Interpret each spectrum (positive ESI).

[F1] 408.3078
{"msms": [[408.311, 45, "C22H43NNaO4+ precursor"], [391.344, 2], [391.282, 3], [362.303, 19, "C21H41NNaO2+ loss of CH2O2"], [294.164, 5], [266.173, 23, "C13H25NNaO3+ loss of C9H18O"], [250.178, 100, "C13H25NNaO2+ loss of C9H18O2"], [249.170, 4], [248.163, 5, "C13H23NNaO2+ loss of C9H20O2"], [236.163, 3], [222.184, 5], [221.174, 69, "C11H25O4+ loss of C11H18NNa"], [220.166, 9, "C12H23NNaO+ loss of C10H20O3"], [206.153, 8], [195.123, 3], [192.135, 7], [178.121, 9, "C9H17NNaO+"], [164.104, 5, "C8H15NNaO+"], [150.088, 3], [149.023, 3], [136.073, 2], [94.027, 5, "C3H5NNaO+"], [81.020, 11]]}
-> Ion formula probably C22H43NNaO4+. Another ion of the same compound would help confirm this. Elutes at 3.4 min.

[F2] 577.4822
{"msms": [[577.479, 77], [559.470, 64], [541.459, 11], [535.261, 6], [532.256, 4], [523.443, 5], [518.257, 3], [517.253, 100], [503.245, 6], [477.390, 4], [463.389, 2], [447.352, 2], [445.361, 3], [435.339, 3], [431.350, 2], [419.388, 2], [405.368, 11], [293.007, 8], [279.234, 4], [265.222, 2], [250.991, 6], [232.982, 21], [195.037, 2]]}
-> Ion formula probably C36H65O5+. This scan alone may not settle the call. Elutes at 3.3 min.

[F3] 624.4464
{"msms": [[624.444, 73, "C35H62NO8+ precursor"], [607.415, 19], [607.382, 3], [607.257, 3], [589.478, 4], [589.454, 3], [589.401, 5], [571.480, 7], [564.228, 5], [431.389, 100, "C29H51O2+ loss of C6H11NO6"], [429.360, 2], [195.042, 3], [165.091, 50, "C10H13O2+"], [141.017, 3]]}
-> Ion C35H62NO8+, likely [M+NH4]+ of C35H58O8; structure open. Likely class: Prenol lipids. This scan alone may not settle the call. Elutes at 3.3 min.
Candidates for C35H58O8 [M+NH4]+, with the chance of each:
  Cc1c(C)c2c(c(C)c1OC1OC(C(=O)O)C(O)C(O)C1O)CCC(C)(CCCC(C)CCCC(C)CCCC(C)C)O2 (in silico) 0.19
  something else 0.81

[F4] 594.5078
{"msms": [[577.479, 55], [577.346, 2], [559.471, 100, "C36H63O4+ loss of H2O + NH3"], [541.460, 20, "C36H61O3+ loss of 2 H2O + NH3"], [523.457, 5], [523.434, 3], [513.467, 4, "C35H61O2+ loss of CH7NO3"], [459.384, 2], [449.361, 3], [447.340, 4], [435.351, 6], [419.388, 8, "C28H51O2+ loss of C8H17NO3"], [417.330, 3], [405.371, 11, "C27H49O2+ loss of C9H19NO3"], [391.349, 4], [321.272, 3], [307.263, 2], [281.241, 2], [279.234, 8], [265.220, 3], [195.035, 3]]}
-> Ion C36H68NO5+, likely [M+NH4]+ of C36H64O5; structure open. Elutes at 3.3 min.

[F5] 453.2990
{"msms": [[435.388, 3], [435.293, 30], [417.388, 2], [327.289, 100, "C20H39O3+ loss of C2H7O4P"], [259.058, 19], [217.020, 5], [127.016, 5, "C2H8O4P+"]]}
-> Ion C22H46O7P+, likely [M+H]+ of C22H45O7P; structure open. Elutes at 3.3 min.
Candidates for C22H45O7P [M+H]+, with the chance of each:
  CCCCCCCCCCCCCCCCC(=O)OCC(O)COP(=O)(OC)OC (in silico) 0.15
  something else 0.85

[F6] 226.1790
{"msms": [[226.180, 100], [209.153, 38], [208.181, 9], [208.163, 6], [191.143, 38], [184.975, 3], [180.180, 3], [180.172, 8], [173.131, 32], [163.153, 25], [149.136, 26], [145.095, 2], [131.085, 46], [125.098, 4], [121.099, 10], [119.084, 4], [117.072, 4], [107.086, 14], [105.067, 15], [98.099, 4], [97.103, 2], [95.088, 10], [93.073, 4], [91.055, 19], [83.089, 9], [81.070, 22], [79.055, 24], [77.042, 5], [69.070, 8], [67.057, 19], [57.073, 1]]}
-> Composition C13H24NO2+; not identified further. This scan alone may not settle the call. Elutes at 3.4 min.

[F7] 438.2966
{"msms": [[438.301, 26, "C21H45NO6P+ precursor"], [421.355, 14], [421.271, 100, "C21H42O6P+ loss of NH3"], [403.248, 4], [253.253, 2], [239.151, 14, "C13H21NO3+•"], [169.026, 84, "C4H10O5P+"], [133.088, 7], [112.999, 17, "CH6O4P+"], [89.059, 3]]}
-> Ion formula probably C21H45NO6P+. This spectrum alone may not be enough to confirm it. Elutes at 3.4 min.

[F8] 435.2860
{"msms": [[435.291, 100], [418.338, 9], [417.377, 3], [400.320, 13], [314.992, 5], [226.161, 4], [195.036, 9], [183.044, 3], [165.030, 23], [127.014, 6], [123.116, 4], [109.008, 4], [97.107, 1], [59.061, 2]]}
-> Ion formula probably C22H44O6P+. Another ion of the same compound would help confirm this. Elutes at 3.3 min.

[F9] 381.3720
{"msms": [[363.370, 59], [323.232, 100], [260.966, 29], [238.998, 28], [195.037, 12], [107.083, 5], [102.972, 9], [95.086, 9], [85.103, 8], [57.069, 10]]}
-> Ion formula probably C25H49O2+. This scan alone may not settle the call. Elutes at 3.4 min.

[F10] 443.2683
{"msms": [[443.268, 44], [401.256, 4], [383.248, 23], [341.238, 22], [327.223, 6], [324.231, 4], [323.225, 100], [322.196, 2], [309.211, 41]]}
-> Precursor loses C2H4O2 to 383.248. Formula candidates: C21H39N4O4S+, score 0.09. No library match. Elutes at 3.3 min.

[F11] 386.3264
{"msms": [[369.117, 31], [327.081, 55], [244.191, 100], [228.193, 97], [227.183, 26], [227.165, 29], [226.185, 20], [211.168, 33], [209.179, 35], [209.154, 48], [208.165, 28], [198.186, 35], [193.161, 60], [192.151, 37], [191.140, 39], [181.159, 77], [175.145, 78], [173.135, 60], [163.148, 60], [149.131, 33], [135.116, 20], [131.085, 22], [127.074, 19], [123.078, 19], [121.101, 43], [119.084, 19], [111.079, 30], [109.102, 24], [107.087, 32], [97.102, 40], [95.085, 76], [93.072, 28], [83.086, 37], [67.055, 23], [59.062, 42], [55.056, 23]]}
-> Ion formula probably C22H44NO4+. This scan alone may not settle the call. Elutes at 3.4 min.

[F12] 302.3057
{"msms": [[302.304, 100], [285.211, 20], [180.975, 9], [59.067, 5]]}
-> Ion formula probably C18H40NO2+. Elutes at 3.3 min.

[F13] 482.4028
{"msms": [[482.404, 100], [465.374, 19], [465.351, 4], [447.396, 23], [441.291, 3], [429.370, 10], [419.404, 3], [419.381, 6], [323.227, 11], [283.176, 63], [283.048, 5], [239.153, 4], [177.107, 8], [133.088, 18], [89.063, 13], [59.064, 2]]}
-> Composition C25H56NO7+; not identified further. This scan alone may not settle the call. Elutes at 3.3 min.

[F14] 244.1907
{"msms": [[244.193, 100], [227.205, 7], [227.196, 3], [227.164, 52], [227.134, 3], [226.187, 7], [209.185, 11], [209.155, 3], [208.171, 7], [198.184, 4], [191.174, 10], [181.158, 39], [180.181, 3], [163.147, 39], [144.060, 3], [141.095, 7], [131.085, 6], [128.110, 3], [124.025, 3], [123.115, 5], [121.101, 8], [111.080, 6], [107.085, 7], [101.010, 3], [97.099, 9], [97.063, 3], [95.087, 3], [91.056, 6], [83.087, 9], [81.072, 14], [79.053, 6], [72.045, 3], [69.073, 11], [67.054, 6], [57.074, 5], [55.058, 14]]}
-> Precursor loses NH3 to 227.164, 2 H2O to 208.171. Fragments with one fitting formula: 83.087 C6H11+, 72.045 C3H6NO+, 67.054 C5H7+. No confident formula. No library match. Elutes at 3.4 min.

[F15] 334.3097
{"msms": [[334.311, 100, "C22H40NO+ precursor"], [317.283, 62, "C22H37O+ loss of NH3"], [317.252, 2], [299.268, 7], [293.007, 3], [289.302, 2], [281.252, 2], [252.233, 5, "C16H30NO+ loss of C6H10"], [238.223, 3], [235.202, 3], [232.985, 2], [232.976, 5], [224.201, 4, "C14H26NO+ loss of C8H14"], [217.196, 2], [198.186, 2], [182.152, 2], [159.112, 1], [151.150, 3], [148.892, 5], [140.069, 6], [137.131, 5], [135.120, 7], [133.104, 2], [131.073, 2], [125.095, 4], [123.116, 6, "C9H15+"], [121.100, 7], [109.102, 2], [107.070, 2], [105.067, 4], [95.086, 8, "C7H11+"], [93.072, 5], [83.087, 3], [81.071, 8, "C6H9+"], [67.055, 4, "C5H7+"]]}
-> Composition C22H40NO+; not identified further. This scan alone may not settle the call. Elutes at 3.4 min.

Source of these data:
Species: Homo sapiens
This injection: clinical group: healthy control; method: positive mode QTOF; material: fasted plasma
Project: Metabolomics Workbench ST000664 - GNPS - Nutritional Psychiatric Illness Studies
